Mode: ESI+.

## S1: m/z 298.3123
Large [above 40% of base peak]: 298.313 [C19H40NO+ precursor]
Medium [10-40%]: 256.265 [C16H34NO+]
Small [below 10%]: 102.093; 116.109; 257.269
Call: Likely formula C19H39NO ([M+H]+, ion C19H40NO+). Class: Fatty Acyls. A better scan would help confirm this. Estimated probability 0.92. Eluted at 9.2 min.
Structure candidates for C19H39NO [M+H]+, most likely first: Hexadecanoic acid propylamide, CCCCCCCCCCCCCCCC(=O)NCCC: 0.10; other: 0.90

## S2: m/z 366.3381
Large [above 40% of base peak]: 307.264 [C20H35O2+]
Medium [10-40%]: 308.268; 366.338 [C23H44NO2+ precursor]
Small [below 10%]: 81.071 [C6H9+]; 95.086 [C7H11+]; 109.102; 123.117
Call: Likely formula C23H44NO2 ([M]+, ion C23H44NO2+). Estimated probability 0.90. Eluted at 7.4 min.

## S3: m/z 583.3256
Large [above 40% of base peak]: 155.011 [C3H8O5P+]
Medium [10-40%]: 267.270 [C18H35O+]; 317.208; 341.308
Small [below 10%]: 109.101 [C8H13+]; 111.119; 156.008; 317.067; 342.308
Call: Probably LPI 18:0, C27H53O12P, as [M+H-H2O]+. Estimated probability 0.76. Eluted at 7.4 min.

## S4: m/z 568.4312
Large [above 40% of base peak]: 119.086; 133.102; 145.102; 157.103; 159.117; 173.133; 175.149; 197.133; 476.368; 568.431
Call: Low-mass fragments fit 173.133 C13H17+, 159.117 C12H15+, 145.102 C11H13+, 133.102 C10H13+, 119.086 C9H11+. Eluted at 9.7 min.

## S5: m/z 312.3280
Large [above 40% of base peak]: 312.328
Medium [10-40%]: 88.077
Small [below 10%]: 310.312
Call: Ion formula C20H42NO+; adduct and structure open. A better scan would help confirm this. Eluted at 9.4 min.

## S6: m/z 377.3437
Large [above 40% of base peak]: 377.344 [C25H45O2+ precursor]
Medium [10-40%]: 111.044 [C6H7O2+]
Small [below 10%]: 71.088; 85.103; 112.048; 121.042; 123.046; 124.052 [C7H8O2+•]
Call: [M+H]+ of C25H44O2; probably 5-Nonadecylresorcinol, CCCCCCCCCCCCCCCCCCCc1cc(O)cc(O)c1 or a near isomer. Class: Phenols. Estimated probability 0.75. Eluted at 10.1 min.
Structure candidates for C25H44O2 [M+H]+, most likely first: 5-Nonadecylresorcinol, CCCCCCCCCCCCCCCCCCCc1cc(O)cc(O)c1: 0.75; other: 0.25

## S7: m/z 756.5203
Large [above 40% of base peak]: 184.074 [C5H15NO4P+]; 597.490; 598.494
Medium [10-40%]: 317.249 [C21H33O2+]; 599.498
Small [below 10%]: 263.240; 306.282; 335.260; 337.276 [C21H37O3+]; 738.511 [C41H73NO8P+]
Call: A weak lead: PE 36:4;O, C41H74NO9P, [M+H]+. Estimated probability 0.61. Eluted at 9.1 min.

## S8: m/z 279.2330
Large [above 40% of base peak]: 81.071; 95.087 [C7H11+]; 109.102 [C8H13+]
Medium [10-40%]: 67.057; 79.055; 93.069 [C7H9+]; 119.085 [C9H11+]; 121.102 [C9H13+]; 123.117 [C9H15+]; 131.086 [C10H11+]
Call: Probably FA 18:3, C18H30O2, as [M+H]+. Estimated probability 0.82. Eluted at 8.2 min.

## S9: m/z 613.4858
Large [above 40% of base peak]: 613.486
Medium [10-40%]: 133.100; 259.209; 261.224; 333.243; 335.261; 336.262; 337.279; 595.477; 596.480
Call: Ion formula C39H65O5+; adduct and structure open. A better scan would help confirm this. Eluted at 10.2 min.

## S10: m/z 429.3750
Large [above 40% of base peak]: 165.092 [C10H13O2+]
Medium [10-40%]: 163.113 [C11H15O+]; 164.084 [C10H12O2+•]; 177.091 [C11H13O2+]; 191.108 [C12H15O2+]; 205.122 [C13H17O2+]
Small [below 10%]: 149.097 [C10H13O+]; 166.095; 175.113; 429.373 [C29H49O2+ precursor]
Call: Likely formula C29H48O2 ([M+H]+, ion C29H49O2+). Class: Prenol lipids. Estimated probability 0.74. Eluted at 10.0 min.
Structure candidates for C29H48O2 [M+H]+, most likely first: C=C(C)CCCC(C)CCCC(C)CCCC1(C)CCc2c(C)c(O)c(C)c(C)c2O1: 0.30; C=C(C)C(CCC(C)CCCC(C)C)CCC1(C)CCc2c(C)c(O)c(C)c(C)c2O1: 0.03; other: 0.67

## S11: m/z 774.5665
Large [above 40% of base peak]: 184.074 [C5H15NO4P+]
Medium [10-40%]: 335.259 [C21H35O3+]; 337.276 [C21H37O3+]
Small [below 10%]: 185.079; 261.222 [C18H29O+]; 338.278; 597.493; 615.500 [C39H67O5+]; 756.558 [C42H79NO8P+]; 772.550
Call: A weak lead: PC 34:2;O, C42H80NO9P, [M+H]+. Estimated probability 0.62. Eluted at 9.9 min.

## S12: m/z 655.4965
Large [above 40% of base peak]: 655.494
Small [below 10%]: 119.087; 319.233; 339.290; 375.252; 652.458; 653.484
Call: Tentative composition C39H68NaO6+. A better scan would help confirm this. Eluted at 10.4 min.

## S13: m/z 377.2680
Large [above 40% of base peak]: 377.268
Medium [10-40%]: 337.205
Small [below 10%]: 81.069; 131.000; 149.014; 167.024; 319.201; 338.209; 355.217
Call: Ion formula C21H38NaO4+; adduct and structure open. This ion alone may not settle the call. Eluted at 8.1 min.

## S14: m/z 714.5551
Large [above 40% of base peak]: 262.254 [C18H32N+]
Medium [10-40%]: 250.254 [C17H32N+]; 263.258; 280.265 [C18H34NO+]; 516.480 [C34H62NO2+]; 517.485; 534.492 [C34H64NO3+]
Small [below 10%]: 504.481 [C33H62NO2+]; 535.495; 696.546 [C40H74NO8+]
Call: A weak lead: HexCer 34:2;O3, C40H75NO9, [M+H]+. Estimated probability 0.53. Eluted at 9.9 min.

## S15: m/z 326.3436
Large [above 40% of base peak]: 256.265 [C16H34NO+]; 326.343 [C21H44NO+ precursor]
Small [below 10%]: 71.087 [C5H11+]; 95.090; 158.155 [C9H20NO+]; 257.266; 285.283; 324.329
Call: Tentatively amylamine-C16:0, CCCCCCCCCCCCCCCC(=O)NCCCCC or a related isomer (C21H43NO, [M+H]+). A better scan would help confirm this. Estimated probability 0.57. Eluted at 9.5 min.

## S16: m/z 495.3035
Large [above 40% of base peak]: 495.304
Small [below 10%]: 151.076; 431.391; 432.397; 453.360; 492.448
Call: Tentative composition C33H39N2O2+. A better scan would help confirm this. Eluted at 9.8 min.

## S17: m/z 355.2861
Large [above 40% of base peak]: 81.071 [C6H9+]; 95.087 [C7H11+]; 109.102 [C8H13+]; 123.117 [C9H15+]; 245.227 [C18H29+]; 263.239 [C18H31O+]
Medium [10-40%]: 121.101 [C9H13+]; 133.101 [C10H13+]; 147.118 [C11H15+]; 161.133 [C12H17+]
Call: Likely formula C21H38O4 ([M+H]+, ion C21H39O4+). Estimated probability 0.95. Eluted at 8.1 min.

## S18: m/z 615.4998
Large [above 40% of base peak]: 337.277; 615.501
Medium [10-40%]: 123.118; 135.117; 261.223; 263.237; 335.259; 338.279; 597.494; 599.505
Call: Ion formula C39H67O5+; adduct and structure open. Eluted at 9.9 min.

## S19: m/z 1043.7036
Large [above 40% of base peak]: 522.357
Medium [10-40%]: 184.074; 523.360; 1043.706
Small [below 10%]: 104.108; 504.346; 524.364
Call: Ion formula C52H105N2O14P2+; adduct and structure open. Much of the strong signal is not assigned to this ion. Eluted at 7.2 min.

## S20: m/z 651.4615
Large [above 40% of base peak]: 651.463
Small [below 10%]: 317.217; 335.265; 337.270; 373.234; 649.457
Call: Tentative composition C39H64NaO6+. A better scan would help confirm this. Eluted at 10.2 min.

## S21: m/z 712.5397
Large [above 40% of base peak]: 260.239 [C18H30N+]
Medium [10-40%]: 231.212 [C17H27+]; 248.239 [C17H30N+]; 261.241; 278.248 [C18H32NO+]; 514.466 [C34H60NO2+]; 532.477 [C34H62NO3+]; 533.478
Small [below 10%]: 243.210 [C18H27+]; 575.505 [C37H67O4+]
Call: A weak lead: HexCer 34:3;O3, C40H73NO9, [M+H]+. Estimated probability 0.60. Eluted at 9.6 min.

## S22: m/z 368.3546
Large [above 40% of base peak]: 309.279 [C20H37O2+]
Medium [10-40%]: 310.282; 368.352 [C23H46NO2+ precursor]
Small [below 10%]: 309.224
Call: Tentative composition C23H46NO2+. A better scan would help confirm this. Estimated probability 0.87. Eluted at 7.9 min.

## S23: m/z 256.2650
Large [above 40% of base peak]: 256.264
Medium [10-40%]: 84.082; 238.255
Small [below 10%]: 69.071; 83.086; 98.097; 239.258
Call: Ion formula C16H34NO+; adduct and structure open. A better scan would help confirm this. Eluted at 9.2 min.

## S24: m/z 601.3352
Large [above 40% of base peak]: 341.306 [C21H41O3+]
Medium [10-40%]: 155.011 [C3H8O5P+]; 342.310
Small [below 10%]: 173.022; 261.036; 335.074
Call: Probably LPI 18:0, C27H53O12P, as [M+H]+. Estimated probability 0.78. Eluted at 7.4 min.

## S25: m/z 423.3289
Large [above 40% of base peak]: 165.092 [C10H13O2+]
Medium [10-40%]: 81.070 [C6H9+]; 164.084 [C10H12O2+•]; 205.123 [C13H17O2+]
Small [below 10%]: 95.086 [C7H11+]; 121.098; 136.091; 137.095; 137.134; 203.108 [C13H15O2+]
Call: Tentative composition C29H43O2+. Class: Prenol lipids. Estimated probability 0.69. Eluted at 10.1 min.
Structure candidates, most likely first: Vatiquinone, CC(C)=CCCC(C)=CCCC(C)=CCCC(C)(O)CCC1=C(C)C(=O)C(C)=C(C)C1=O as [M+H-H2O]+: 0.07; CC(C=CC1C(C)CCCC1(C)C)=CC=CC1(C)CCc2c(C)c(O)c(C)c(C)c2O1 as [M+H]+: 0.06; CC(C)=CCCC(C)=CCCC(C)=CC=CC1(C)CCc2c(C)c(O)c(C)c(C)c2O1 as [M+H]+ (in silico): 0.04; other: 0.83

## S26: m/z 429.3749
Large [above 40% of base peak]: 165.092 [C10H13O2+]
Medium [10-40%]: 149.098; 163.113; 177.092 [C11H13O2+]; 205.125; 429.376 [C29H49O2+ precursor]
Small [below 10%]: 151.078; 164.085; 191.108 [C12H15O2+]; 219.138 [C14H19O2+]
Call: Ion formula C29H49O2+; adduct and structure open. Class: Prenol lipids. A better scan would help confirm this. Estimated probability 0.94. Eluted at 9.5 min.
Structure candidates for C29H48O2 [M+H]+, most likely first: C=C(C)CCCC(C)CCCC(C)CCCC1(C)CCc2c(C)c(O)c(C)c(C)c2O1: 0.30; C=C(C)C(CCC(C)CCCC(C)C)CCC1(C)CCc2c(C)c(O)c(C)c(C)c2O1: 0.03; other: 0.67

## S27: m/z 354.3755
Large [above 40% of base peak]: 354.375 [C23H48NO+ precursor]
Medium [10-40%]: 284.297 [C18H38NO+]
Small [below 10%]: 172.174; 285.300
Call: Tentatively amylamine-C18:0, CCCCCCCCCCCCCCCCCC(=O)NCCCCC or a related isomer (C23H47NO, [M+H]+). Estimated probability 0.53. Eluted at 10.1 min.
Structure candidates for C23H47NO [M+H]+, most likely first: N-(3-methylbutyl)octadecanamide, CCCCCCCCCCCCCCCCCC(=O)NCCC(C)C: 0.08; amylamine-C18:0, CCCCCCCCCCCCCCCCCC(=O)NCCCCC: 0.07; N-pentan-3-yloctadecanamide, CCCCCCCCCCCCCCCCCC(=O)NC(CC)CC: 0.06; N-(3-methylbutan-2-yl)octadecanamide, CCCCCCCCCCCCCCCCCC(=O)NC(C)C(C)C: 0.03; other: 0.76

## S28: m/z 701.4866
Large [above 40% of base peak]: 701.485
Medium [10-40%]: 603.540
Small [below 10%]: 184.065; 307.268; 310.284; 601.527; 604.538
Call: Tentative composition C36H70NaO11+. This ion alone may not settle the call. Eluted at 8.9 min.

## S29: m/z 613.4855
Large [above 40% of base peak]: 335.261; 613.482 [C39H65O5+ precursor]
Medium [10-40%]: 121.102 [C9H13+]; 133.102 [C10H13+]; 147.116 [C11H15+]; 173.133 [C13H17+]; 259.207 [C18H27O+]; 261.222 [C18H29O+]; 335.222 [C20H31O4+]; 595.473 [C39H63O4+]
Call: Ion formula C39H65O5+; adduct and structure open. Class: Glycerolipids. Estimated probability 1.00. Eluted at 9.6 min.

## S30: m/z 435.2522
Large [above 40% of base peak]: 155.011 [C3H8O5P+]; 337.275 [C21H37O3+]
Medium [10-40%]: 95.086 [C7H11+]; 98.985 [H4O4P+]; 109.101 [C8H13+]; 123.117 [C9H15+]; 173.020 [C3H10O6P+]; 245.227 [C18H29+]; 263.237 [C18H31O+]; 338.277
Call: A weak lead: LPA 18:2, C21H39O7P, [M+H]+. Estimated probability 0.58. Eluted at 7.1 min.

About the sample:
Source given for the study: food metagenome
MS platform: maXis
Preparation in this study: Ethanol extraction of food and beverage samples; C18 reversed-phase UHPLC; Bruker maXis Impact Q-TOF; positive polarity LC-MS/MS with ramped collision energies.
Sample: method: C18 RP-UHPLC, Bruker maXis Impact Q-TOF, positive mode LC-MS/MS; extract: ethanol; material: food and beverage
Data set: Global Foodomics dataset 3500
Keywords: food
Accession: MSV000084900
